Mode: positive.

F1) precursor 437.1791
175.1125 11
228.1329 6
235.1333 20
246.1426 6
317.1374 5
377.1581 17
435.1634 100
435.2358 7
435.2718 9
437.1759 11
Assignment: C20H30NaO9+; most likely C20H30O9 as [M+Na]+. No structure assigned. It comes off at 287 s.

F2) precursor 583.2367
143.0861 22 C11H11+
201.1275 29
267.1565 7
343.1539 13 C18H24NaO5+
403.1713 26 C20H28NaO7+
463.1924 45
464.1971 12
523.2155 71 C24H36NaO11+ loss of C2H4O2
524.2189 19
583.2362 100 C26H40NaO13+ (precursor)
Assignment: Tentative composition C26H40NaO13+. It comes off at 300 s.

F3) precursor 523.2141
117.0697 15 C9H9+
143.0874 13 C11H11+
201.1295 19 C14H17O+
283.1303 11
403.1713 29
404.1703 9
463.1946 75 C22H32NaO9+ loss of C2H4O2
464.1983 17
521.3123 22
523.2159 100 C24H36NaO11+ (precursor)
Assignment: C24H36NaO11+; most likely C24H36O11 as [M+Na]+. No structure assigned. It comes off at 301 s.

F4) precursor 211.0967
77.0395 7 C6H5+ phenyl
95.0505 11 C6H7O+
105.0342 100 C7H5O+ benzoyl
106.0377 6
149.0605 65 C9H9O2+ loss of C2H6O2
150.0618 5
152.0631 10
153.0706 8
Assignment: Likely 2-(2-Hydroxyethoxy)ethyl benzoate, O=C(OCCOCCO)c1ccccc1 (C11H14O4, [M+H]+). Class: Benzene and substituted derivatives. It comes off at 291 s.
Ranked candidates for C11H14O4 [M+H]+: 2-(2-Hydroxyethoxy)ethyl benzoate, O=C(OCCOCCO)c1ccccc1: 0.74; not listed: 0.26

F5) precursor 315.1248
105.0343 36 C7H5O+
149.0608 100 C9H9O2+
150.0645 12
Assignment: [M+H]+ of C18H18O5; probably Diethylene glycol dibenzoate, O=C(OCCOCCOC(=O)c1ccccc1)c1ccccc1 or a near isomer. It comes off at 284 s.
Ranked candidates for C18H18O5 [M+H]+: Diethylene glycol dibenzoate, O=C(OCCOCCOC(=O)c1ccccc1)c1ccccc1: 0.48; not listed: 0.52

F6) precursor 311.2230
99.0463 6
105.0344 48 C7H5O+
121.0996 6 C9H13+
123.0825 10 C8H11O+
149.0601 100 C9H9O2+
149.0990 8
151.1167 7
179.0020 8
197.0142 13
215.0233 15
Assignment: Composition C18H31O4+; not identified further. This scan alone may not settle the call. It comes off at 265 s.

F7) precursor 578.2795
143.0866 23 C11H11+
201.1280 28 C14H17O+
261.1096 50 C15H17O4+
261.1493 10 C16H21O3+
262.1136 8
337.1046 100
338.1085 27
365.1376 20
463.1922 8 C24H31O9+
523.2151 20
Assignment: Composition C26H44NO13+; not identified further. This scan alone may not settle the call. It comes off at 305 s.

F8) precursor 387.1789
93.0703 5 C7H9+
105.0697 100 C8H9+
106.0733 11
121.0649 19 C8H9O+
Assignment: Tentatively Cc1ccc(C2OC3COC(c4ccc(C)cc4)OC3C(C(O)CO)O2)cc1 (C22H26O6, [M+H]+). It comes off at 318 s.
Ranked candidates for C22H26O6 [M+H]+: Cc1ccc(C2OC3COC(c4ccc(C)cc4)OC3C(C(O)CO)O2)cc1: 0.51; Cc1ccc(C2OCC(C3OC(c4ccc(C)cc4)OC3C(O)CO)O2)cc1: 0.05; Cc1ccc(C2OCC(C(O)C(O)C3COC(c4ccc(C)cc4)O3)O2)cc1: 0.04; not listed: 0.40

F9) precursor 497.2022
117.0704 8 C9H9+
175.1133 7 C12H15O+
259.0959 100
260.0976 12
261.1110 91
262.1135 10
317.1361 7 C16H22NaO5+
377.1578 14
437.1803 18
497.2024 27 C22H34NaO11+ (precursor)
Assignment: C22H34NaO11+; most likely C22H34O11 as [M+Na]+. No structure assigned. This scan alone may not settle the call. It comes off at 286 s.

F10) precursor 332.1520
105.0343 24 C7H5O+ benzoyl
149.0612 100 C9H9O2+
150.0640 6
209.1205 7
Assignment: Likely Diethylene glycol dibenzoate, O=C(OCCOCCOC(=O)c1ccccc1)c1ccccc1 (C18H18O5, [M+NH4]+). Class: Benzene and substituted derivatives. This scan alone may not settle the call. It comes off at 257 s.
Ranked candidates for C18H18O5 [M+NH4]+: Diethylene glycol dibenzoate, O=C(OCCOCCOC(=O)c1ccccc1)c1ccccc1: 0.83; not listed: 0.17

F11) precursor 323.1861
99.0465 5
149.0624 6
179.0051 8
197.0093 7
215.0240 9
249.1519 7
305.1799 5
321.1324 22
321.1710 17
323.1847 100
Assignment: Composition C16H28NaO5+; not identified further. This scan alone may not settle the call. It comes off at 247 s.

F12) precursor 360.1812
105.0332 67 C7H5O+
123.0817 4 C8H11O+
137.0963 6 C9H13O+
147.1160 5 C11H15+
149.0573 10
163.0752 100 C10H11O2+
164.0763 6
197.0134 6
Assignment: Tentatively Di(propylene glycol) dibenzoate, CC(COCC(C)OC(=O)c1ccccc1)OC(=O)c1ccccc1 (C20H22O5, [M+NH4]+). Class: Benzene and substituted derivatives. It comes off at 312 s.
Ranked candidates for C20H22O5 [M+NH4]+: Di(propylene glycol) dibenzoate, CC(COCC(C)OC(=O)c1ccccc1)OC(=O)c1ccccc1: 0.62; 2-(2-benzoyloxypropoxy)propyl benzoate, CC(COC(=O)c1ccccc1)OCC(C)OC(=O)c1ccccc1: 0.14; 2-(1-benzoyloxypropan-2-yloxy)propyl benzoate, CC(COC(=O)c1ccccc1)OC(C)COC(=O)c1ccccc1: 0.06; 3-(3-benzoyloxypropoxy)propyl benzoate, O=C(OCCCOCCCOC(=O)c1ccccc1)c1ccccc1: 0.04; not listed: 0.14

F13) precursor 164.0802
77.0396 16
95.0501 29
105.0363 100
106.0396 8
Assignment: Tentative composition C10H11O2+. The selected precursor is its M+1 isotope peak. It comes off at 273 s.

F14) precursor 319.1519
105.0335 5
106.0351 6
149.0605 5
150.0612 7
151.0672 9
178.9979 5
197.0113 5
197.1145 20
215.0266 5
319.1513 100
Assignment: C16H24NaO5+; most likely C16H24O5 as [M+Na]+. No structure assigned. It comes off at 305 s.

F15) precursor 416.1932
105.0339 27 C7H5O+
149.0606 100 C9H9O2+
150.0642 11
163.0771 9 C10H11O2+
167.0696 9 C9H11O3+
197.0145 17
215.0228 13
233.1063 8
296.0992 42 C10H18NO9+
313.0940 9 C14H17O8+
Assignment: Tentative composition C19H30NO9+. It comes off at 270 s.

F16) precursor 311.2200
93.0696 5 C7H9+
95.0491 7 C6H7O+
105.0344 36 C7H5O+
119.0486 9 C8H7O+
119.0878 5
137.0959 5 C9H13O+
147.0432 14 C9H7O2+
147.0813 5 C10H11O+
149.0595 100 C9H9O2+
215.0222 5
Assignment: Composition C18H31O4+; not identified further. This scan alone may not settle the call. It comes off at 327 s.

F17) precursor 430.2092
105.0344 8 C7H5O+
117.0683 8 C9H9+
131.0870 12 C10H11+
133.1028 13 C10H13+
149.0608 100 C9H9O2+
150.0650 15
175.1132 38 C12H15O+
235.1342 53 C14H19O3+
245.1406 13 C12H21O5+
427.2329 14
Assignment: C20H32NO9+; most likely C20H28O9 as [M+NH4]+. No structure assigned. Class: Benzene and substituted derivatives. This scan alone may not settle the call. It comes off at 287 s.

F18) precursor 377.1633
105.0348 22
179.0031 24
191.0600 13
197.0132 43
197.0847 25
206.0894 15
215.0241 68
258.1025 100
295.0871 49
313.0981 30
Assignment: Tentative formulas, best first: C18H25N4O3S+ 0.13. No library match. It comes off at 278 s.

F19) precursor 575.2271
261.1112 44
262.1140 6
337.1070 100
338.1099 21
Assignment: Tentative composition C31H36NaO9+. It comes off at 270 s.

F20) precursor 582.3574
89.0609 75
102.0668 22
124.0813 23
133.0867 100
144.0790 25
177.1126 39
267.1597 57 C15H23O4+
337.1074 49
579.3104 23
579.3550 21
Assignment: Tentative composition C38H48NO4+. This ion alone may not settle the call. It comes off at 245 s.

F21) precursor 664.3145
169.1029 51 C13H13+
185.1330 21 C14H17+
227.1420 91 C16H19O+
287.1625 53 C18H23O3+
337.1045 31
347.1851 24 C20H27O5+
353.0989 19
489.2022 27 C22H33O12+
549.2247 54 C24H37O14+
609.2484 100
Assignment: Tentative composition C30H50NO15+. This ion alone may not settle the call. It comes off at 322 s.

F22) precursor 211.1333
95.0490 10 C6H7O+
105.0339 100 C7H5O+
106.0374 10
149.0604 40 C9H9O2+ loss of C3H10O
150.0655 5
Assignment: C12H19O3+; most likely C12H18O3 as [M+H]+. No structure assigned. It comes off at 299 s.

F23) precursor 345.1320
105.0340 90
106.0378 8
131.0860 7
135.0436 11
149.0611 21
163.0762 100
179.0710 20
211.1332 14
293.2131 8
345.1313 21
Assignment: Tentative formulas, best first: C14H21N2O8+ 0.08. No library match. It comes off at 299 s.

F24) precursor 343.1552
95.0863 6 C7H11+
105.0339 88 C7H5O+
106.0343 9
121.0300 8 C7H5O2+
149.0623 19
163.0753 100 C10H11O2+
163.1159 6
164.0796 7
197.0129 9
215.0250 7
Assignment: Tentatively Di(propylene glycol) dibenzoate, CC(COCC(C)OC(=O)c1ccccc1)OC(=O)c1ccccc1 (C20H22O5, [M+H]+). Class: Benzene and substituted derivatives. It comes off at 308 s.
Ranked candidates for C20H22O5 [M+H]+: Di(propylene glycol) dibenzoate, CC(COCC(C)OC(=O)c1ccccc1)OC(=O)c1ccccc1: 0.59; 2-(2-benzoyloxypropoxy)propyl benzoate, CC(COC(=O)c1ccccc1)OCC(C)OC(=O)c1ccccc1: 0.11; 3-(3-benzoyloxypropoxy)propyl benzoate, O=C(OCCCOCCCOC(=O)c1ccccc1)c1ccccc1: 0.10; 2-(1-benzoyloxypropan-2-yloxy)propyl benzoate, CC(COC(=O)c1ccccc1)OC(C)COC(=O)c1ccccc1: 0.09; not listed: 0.11

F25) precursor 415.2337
83.0870 13 C6H11+
97.1010 54 C7H13+
107.0849 17 C8H11+
125.0967 100 C8H13O+
149.0611 16 C9H9O2+
153.0924 15 C9H13O2+
171.1034 40 C9H15O3+
189.1133 44 C9H17O4+
227.1291 48 C12H19O4+
415.2318 38 C21H35O8+ (precursor)
Assignment: Tentative composition C21H35O8+. It comes off at 292 s.

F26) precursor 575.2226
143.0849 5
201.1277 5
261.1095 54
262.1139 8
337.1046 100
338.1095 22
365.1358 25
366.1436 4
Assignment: Tentative composition C31H36NaO9+. It comes off at 311 s.

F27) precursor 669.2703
169.1015 10 C13H13+
227.1425 27
337.1048 15
353.0999 14
429.1867 13 C22H30NaO7+
489.2075 16 C24H34NaO9+
549.2285 33
609.2501 62 C28H42NaO13+ loss of C2H4O2
610.2523 22
669.2715 100 C30H46NaO15+ (precursor)
Assignment: Tentative composition C30H46NaO15+. This scan alone may not settle the call. It comes off at 317 s.

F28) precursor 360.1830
105.0350 94 C7H5O+
106.0374 5
107.0863 6 C8H11+
125.0974 5 C8H13O+
163.0762 100 C10H11O2+
164.0783 16
247.0849 7
307.2030 5
Assignment: Tentatively Di(propylene glycol) dibenzoate, CC(COCC(C)OC(=O)c1ccccc1)OC(=O)c1ccccc1 (C20H22O5, [M+NH4]+). Class: Benzene and substituted derivatives. It comes off at 252 s.
Ranked candidates for C20H22O5 [M+NH4]+: Di(propylene glycol) dibenzoate, CC(COCC(C)OC(=O)c1ccccc1)OC(=O)c1ccccc1: 0.62; 2-(2-benzoyloxypropoxy)propyl benzoate, CC(COC(=O)c1ccccc1)OCC(C)OC(=O)c1ccccc1: 0.14; 2-(1-benzoyloxypropan-2-yloxy)propyl benzoate, CC(COC(=O)c1ccccc1)OC(C)COC(=O)c1ccccc1: 0.06; 3-(3-benzoyloxypropoxy)propyl benzoate, O=C(OCCCOCCCOC(=O)c1ccccc1)c1ccccc1: 0.04; not listed: 0.14

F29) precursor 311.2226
93.0681 6
105.0339 47 C7H5O+
125.0989 6
149.0603 100 C9H9O2+
151.1077 6
155.1104 5
209.1143 5
215.0240 8
235.0854 13
293.2115 9 C18H29O3+ loss of H2O
Assignment: C18H31O4+; most likely C18H30O4 as [M+H]+. No structure assigned. It comes off at 297 s.

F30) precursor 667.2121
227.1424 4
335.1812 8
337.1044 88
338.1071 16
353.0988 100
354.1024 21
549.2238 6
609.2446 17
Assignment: Tentative formulas, best first: C28H35N4O15+ 0.08. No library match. It comes off at 314 s.

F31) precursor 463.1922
149.0594 2
197.0166 1
233.0758 3
243.0833 7
261.1069 1
341.1610 1
347.1103 16 C16H20NaO7+
348.1114 3
461.2247 2
463.1925 100 C22H32NaO9+ (precursor)
Assignment: C22H32NaO9+; most likely C22H32O9 as [M+Na]+. No structure assigned. This scan alone may not settle the call. It comes off at 322 s.

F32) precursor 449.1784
105.0340 18 C7H5O+
149.0239 17 C8H5O3+
149.0593 63
150.0637 8
229.0689 20
327.1419 14
337.0230 8
447.2354 8
447.2677 9
449.1773 100 C21H30NaO9+ (precursor)
Assignment: Tentative composition C21H30NaO9+. It comes off at 309 s.

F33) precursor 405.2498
97.1022 36 C7H13+
125.0965 100 C8H13O+
153.0905 23 C9H13O2+
171.1025 51 C9H15O3+
189.1140 64 C9H17O4+
217.1440 70 C11H21O4+
227.1296 74 C12H19O4+
245.1391 69 C12H21O5+
369.2288 24 C20H33O6+ loss of 2 H2O
387.2376 55 C20H35O7+ loss of H2O
Assignment: Tentative composition C20H37O8+. It comes off at 281 s.

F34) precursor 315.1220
105.0335 33 C7H5O+ benzoyl
149.0597 100 C9H9O2+
150.0628 10
Assignment: Likely Diethylene glycol dibenzoate, O=C(OCCOCCOC(=O)c1ccccc1)c1ccccc1 (C18H18O5, [M+H]+). This scan alone may not settle the call. It comes off at 322 s.
Ranked candidates for C18H18O5 [M+H]+: Diethylene glycol dibenzoate, O=C(OCCOCCOC(=O)c1ccccc1)c1ccccc1: 0.81; not listed: 0.19

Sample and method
Source: Homo sapiens
Mass spectrometer: maXis
Preparation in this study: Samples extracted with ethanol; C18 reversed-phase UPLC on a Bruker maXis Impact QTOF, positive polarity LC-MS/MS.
This injection: material: skin swab; clinical group: healthy late preterm infant; method: C18 RP-UPLC maXis Impact positive mode
MassIVE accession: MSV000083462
